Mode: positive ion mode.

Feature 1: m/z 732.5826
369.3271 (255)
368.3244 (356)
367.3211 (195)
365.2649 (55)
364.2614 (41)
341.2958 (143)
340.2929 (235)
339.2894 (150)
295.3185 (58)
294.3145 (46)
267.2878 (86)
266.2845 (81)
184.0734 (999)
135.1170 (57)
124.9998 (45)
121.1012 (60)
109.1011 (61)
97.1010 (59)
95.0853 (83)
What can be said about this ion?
By mass alone: 135.1170 C10H15+, 121.1012 C9H13+, 109.1011 C8H13+, 97.1010 C7H13+, 95.0853 C7H11+. Observed at 3626 s.

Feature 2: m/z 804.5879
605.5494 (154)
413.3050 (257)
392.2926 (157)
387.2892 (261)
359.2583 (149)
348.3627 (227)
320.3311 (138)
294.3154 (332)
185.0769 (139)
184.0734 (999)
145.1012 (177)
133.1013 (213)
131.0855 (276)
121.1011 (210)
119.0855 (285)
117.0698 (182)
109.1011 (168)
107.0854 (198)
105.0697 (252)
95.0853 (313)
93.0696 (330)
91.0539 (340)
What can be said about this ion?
Composition C47H83NO7P+; not identified further. Likely class: Glycerophospholipids. A better scan would help confirm this. Observed at 3571 s.
Peaks: m/z 605.5494 C39H73O4+; m/z 413.3050 C27H41O3+; m/z 392.2926 C20H43NO4P+; m/z 387.2892 C25H39O3+; m/z 359.2583 C23H35O3+; m/z 348.3627 C24H46N+; m/z 320.3311 C22H42N+; m/z 294.3154 C20H40N+; m/z 184.0734 C5H15NO4P+; m/z 145.1012 C11H13+; m/z 133.1013 C10H13+; m/z 131.0855 C10H11+; m/z 121.1011 C9H13+; m/z 119.0855 C9H11+; m/z 117.0698 C9H9+; m/z 109.1011 C8H13+; m/z 107.0854 C8H11+; m/z 105.0697 C8H9+; m/z 95.0853 C7H11+; m/z 93.0696 C7H9+; m/z 91.0539 C7H7+

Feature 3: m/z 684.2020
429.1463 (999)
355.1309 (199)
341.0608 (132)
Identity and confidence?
Likely siloxane background ion. A better scan would help confirm this. Observed at 3671 s.

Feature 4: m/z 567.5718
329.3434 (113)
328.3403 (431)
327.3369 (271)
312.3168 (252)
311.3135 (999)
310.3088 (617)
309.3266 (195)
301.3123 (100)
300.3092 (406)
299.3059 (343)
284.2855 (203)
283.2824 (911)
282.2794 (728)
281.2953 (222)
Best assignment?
Composition C36H73N2O2+; not identified further. The selected precursor is its M+2 isotope peak. Observed at 3613 s.

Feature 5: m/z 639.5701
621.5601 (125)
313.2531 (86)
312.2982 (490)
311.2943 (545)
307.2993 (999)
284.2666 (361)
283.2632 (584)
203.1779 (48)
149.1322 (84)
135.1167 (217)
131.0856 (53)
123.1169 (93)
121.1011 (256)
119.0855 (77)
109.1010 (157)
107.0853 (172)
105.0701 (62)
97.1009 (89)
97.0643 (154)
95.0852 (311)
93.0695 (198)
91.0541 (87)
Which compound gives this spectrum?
Tentative composition C43H75O3+. Observed at 3625 s.
Peaks: m/z 621.5601 C43H73O2+; m/z 313.2531 C22H33O+; m/z 311.2943 C20H39O2+; m/z 307.2993 C21H39O+; m/z 283.2632 C18H35O2+; m/z 149.1322 C11H17+; m/z 135.1167 C10H15+; m/z 131.0856 C10H11+; m/z 123.1169 C9H15+; m/z 121.1011 C9H13+; m/z 119.0855 C9H11+; m/z 109.1010 C8H13+; m/z 107.0853 C8H11+; m/z 105.0701 C8H9+; m/z 97.1009 C7H13+; m/z 97.0643 C6H9O+; m/z 95.0852 C7H11+; m/z 93.0695 C7H9+; m/z 91.0541 C7H7+

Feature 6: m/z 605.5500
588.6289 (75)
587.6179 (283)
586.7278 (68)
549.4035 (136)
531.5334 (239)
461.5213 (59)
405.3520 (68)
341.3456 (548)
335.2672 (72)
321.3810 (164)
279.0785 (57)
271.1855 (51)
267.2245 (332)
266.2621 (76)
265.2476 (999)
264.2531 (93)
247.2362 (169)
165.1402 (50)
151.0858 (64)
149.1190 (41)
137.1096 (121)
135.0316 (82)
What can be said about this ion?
Tentative composition C39H73O4+. Observed at 3594 s.

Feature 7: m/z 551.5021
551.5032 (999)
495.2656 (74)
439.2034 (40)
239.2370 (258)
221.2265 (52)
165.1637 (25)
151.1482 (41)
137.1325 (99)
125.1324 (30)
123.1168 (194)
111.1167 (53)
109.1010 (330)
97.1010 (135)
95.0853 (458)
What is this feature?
Composition C35H67O4+; not identified further. Likely class: Glycerolipids. Observed at 3658 s.
Peaks: m/z 551.5032 precursor; m/z 239.2370 C16H31O+; m/z 221.2265 C16H29+; m/z 165.1637 C12H21+; m/z 151.1482 C11H19+; m/z 137.1325 C10H17+; m/z 125.1324 C9H17+; m/z 123.1168 C9H15+; m/z 111.1167 C8H15+; m/z 109.1010 C8H13+; m/z 97.1010 C7H13+; m/z 95.0853 C7H11+

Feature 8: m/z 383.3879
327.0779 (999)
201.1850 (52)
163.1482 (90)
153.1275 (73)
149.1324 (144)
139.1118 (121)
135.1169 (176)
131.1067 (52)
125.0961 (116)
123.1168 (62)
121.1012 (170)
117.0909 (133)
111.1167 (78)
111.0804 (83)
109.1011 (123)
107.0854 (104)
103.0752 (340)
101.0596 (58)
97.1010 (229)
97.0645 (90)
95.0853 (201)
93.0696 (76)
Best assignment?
Ion C25H51O2+, likely [M+H]+ of C25H50O2; structure open. Likely class: Fatty Acyls. Observed at 3576 s.
Candidates for C25H50O2 [M+H]+, with the chance of each: Methyl tetracosanoate, CCCCCCCCCCCCCCCCCCCCCCCC(=O)OC, p=0.38; not listed, p=0.62
Peaks: m/z 201.1850 C12H25O2+; m/z 163.1482 C12H19+; m/z 153.1275 C10H17O+; m/z 149.1324 C11H17+; m/z 139.1118 C9H15O+; m/z 135.1169 C10H15+; m/z 131.1067 C7H15O2+; m/z 125.0961 C8H13O+; m/z 123.1168 C9H15+; m/z 121.1012 C9H13+; m/z 117.0909 C6H13O2+; m/z 111.1167 C8H15+; m/z 111.0804 C7H11O+; m/z 109.1011 C8H13+; m/z 107.0854 C8H11+; m/z 103.0752 C5H11O2+; m/z 101.0596 C5H9O2+; m/z 97.1010 C7H13+; m/z 97.0645 C6H9O+; m/z 95.0853 C7H11+; m/z 93.0696 C7H9+

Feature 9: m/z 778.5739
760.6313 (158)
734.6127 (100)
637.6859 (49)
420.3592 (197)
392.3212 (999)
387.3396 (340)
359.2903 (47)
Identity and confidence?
A weak lead: PE 40:4, C45H82NO8P, [M+H-H2O]+. A better scan would help confirm this. Observed at 3579 s.
Peaks: m/z 420.3592 C23H51NO3P+

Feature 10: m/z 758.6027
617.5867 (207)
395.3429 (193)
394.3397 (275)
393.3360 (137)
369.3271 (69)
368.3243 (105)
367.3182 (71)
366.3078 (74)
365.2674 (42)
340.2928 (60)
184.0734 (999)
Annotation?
Tentative composition C43H85NO7P+. Likely class: Glycerophospholipids. Observed at 3667 s.
Peaks: m/z 617.5867 C41H77O3+; m/z 393.3360 C25H45O3+; m/z 365.2674 C22H37O4+; m/z 184.0734 C5H15NO4P+

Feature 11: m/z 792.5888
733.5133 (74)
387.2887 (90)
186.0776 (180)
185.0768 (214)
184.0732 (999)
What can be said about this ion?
Ion C46H83NO7P+, likely [M+H]+ of C46H82NO7P; structure open. Likely class: Glycerophospholipids. A better scan would help confirm this. Observed at 3605 s.
Peaks: m/z 387.2887 C25H39O3+; m/z 184.0732 C5H15NO4P+

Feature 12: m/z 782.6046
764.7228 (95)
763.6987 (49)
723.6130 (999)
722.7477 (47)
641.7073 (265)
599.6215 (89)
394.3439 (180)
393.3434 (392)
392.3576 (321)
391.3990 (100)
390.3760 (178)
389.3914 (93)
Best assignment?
Tentative composition C45H85NO7P+. A better scan would help confirm this. Observed at 3605 s.

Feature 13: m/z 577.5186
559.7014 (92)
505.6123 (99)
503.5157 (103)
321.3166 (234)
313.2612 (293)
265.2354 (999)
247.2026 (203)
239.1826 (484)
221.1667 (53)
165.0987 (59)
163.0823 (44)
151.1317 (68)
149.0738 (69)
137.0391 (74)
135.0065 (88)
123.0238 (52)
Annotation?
Composition C37H69O4+; not identified further. A better scan would help confirm this. Observed at 3672 s.

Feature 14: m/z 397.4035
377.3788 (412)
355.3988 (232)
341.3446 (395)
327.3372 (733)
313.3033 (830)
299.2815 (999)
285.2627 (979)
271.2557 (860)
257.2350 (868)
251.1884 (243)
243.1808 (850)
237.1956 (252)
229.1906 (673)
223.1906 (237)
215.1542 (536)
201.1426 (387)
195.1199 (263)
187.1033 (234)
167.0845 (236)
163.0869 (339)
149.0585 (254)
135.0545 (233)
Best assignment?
Tentative composition C26H53O2+. Some main peaks are unassigned, so the spectrum may be mixed. Observed at 3670 s.

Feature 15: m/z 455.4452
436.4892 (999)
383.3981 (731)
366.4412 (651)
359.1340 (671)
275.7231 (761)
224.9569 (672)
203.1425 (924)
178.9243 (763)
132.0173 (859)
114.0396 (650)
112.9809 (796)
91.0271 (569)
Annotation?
Tentative composition C29H59O3+. A better scan would help confirm this. Observed at 3581 s.

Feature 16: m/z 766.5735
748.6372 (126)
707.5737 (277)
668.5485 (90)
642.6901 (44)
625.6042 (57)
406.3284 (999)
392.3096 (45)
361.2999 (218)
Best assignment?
Tentative composition C44H81NO7P+. Observed at 3601 s.

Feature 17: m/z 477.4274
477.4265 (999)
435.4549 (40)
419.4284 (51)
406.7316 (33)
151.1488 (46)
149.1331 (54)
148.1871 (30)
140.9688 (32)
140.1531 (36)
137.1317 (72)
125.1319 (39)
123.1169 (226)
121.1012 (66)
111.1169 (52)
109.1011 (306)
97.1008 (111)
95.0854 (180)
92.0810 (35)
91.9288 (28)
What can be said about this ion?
Tentative composition C29H58NaO3+. This ion alone may not settle the call. Observed at 3581 s.
Peaks: m/z 477.4265 precursor; m/z 151.1488 C11H19+; m/z 149.1331 C11H17+; m/z 137.1317 C10H17+; m/z 125.1319 C9H17+; m/z 123.1169 C9H15+; m/z 121.1012 C9H13+; m/z 111.1169 C8H15+; m/z 109.1011 C8H13+; m/z 97.1008 C7H13+; m/z 95.0854 C7H11+

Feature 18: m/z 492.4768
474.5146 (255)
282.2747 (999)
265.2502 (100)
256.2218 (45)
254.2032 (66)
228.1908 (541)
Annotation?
Tentative composition C32H62NO2+. Some main peaks are unassigned, so the spectrum may be mixed. Observed at 3588 s.

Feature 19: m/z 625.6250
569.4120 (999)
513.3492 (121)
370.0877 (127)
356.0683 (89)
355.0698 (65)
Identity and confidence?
Likely inorganic or metal-containing ion. A better scan would help confirm this. Observed at 3622 s.

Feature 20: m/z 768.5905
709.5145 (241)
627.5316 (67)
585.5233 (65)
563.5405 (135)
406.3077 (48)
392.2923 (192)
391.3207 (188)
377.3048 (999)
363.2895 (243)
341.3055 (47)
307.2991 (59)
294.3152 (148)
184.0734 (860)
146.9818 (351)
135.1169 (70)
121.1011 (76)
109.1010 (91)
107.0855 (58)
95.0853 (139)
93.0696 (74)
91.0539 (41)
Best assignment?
Tentative composition C44H83NO7P+. A better scan would help confirm this. Observed at 3655 s.
Peaks: m/z 709.5145 C41H74O7P+; m/z 585.5233 C39H69O3+; m/z 563.5405 C37H71O3+; m/z 406.3077 C21H45NO4P+; m/z 392.2923 C20H43NO4P+; m/z 391.3207 C25H43O3+; m/z 377.3048 C24H41O3+; m/z 363.2895 C23H39O3+; m/z 341.3055 C21H41O3+; m/z 307.2991 C21H39O+; m/z 294.3152 C20H40N+; m/z 184.0734 C5H15NO4P+; m/z 135.1169 C10H15+; m/z 121.1011 C9H13+; m/z 109.1010 C8H13+; m/z 107.0855 C8H11+; m/z 95.0853 C7H11+; m/z 93.0696 C7H9+; m/z 91.0539 C7H7+

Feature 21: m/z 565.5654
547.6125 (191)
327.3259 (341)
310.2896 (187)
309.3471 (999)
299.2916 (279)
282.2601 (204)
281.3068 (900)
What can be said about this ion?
Composition C36H73N2O2+; not identified further. A better scan would help confirm this. Observed at 3608 s.

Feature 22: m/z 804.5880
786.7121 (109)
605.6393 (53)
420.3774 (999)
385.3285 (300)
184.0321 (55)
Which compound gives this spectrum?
Composition C47H83NO7P+; not identified further. A better scan would help confirm this. Observed at 3629 s.

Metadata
Sample origin: Homo sapiens
Acquired on: LTQ Orbitrap Velos
Sample: method: lipidomics, positive mode; material: Calu-3 2B4 cells; treatment: MERS-CoV delta35 mutant infection; time: 12 hours
Project: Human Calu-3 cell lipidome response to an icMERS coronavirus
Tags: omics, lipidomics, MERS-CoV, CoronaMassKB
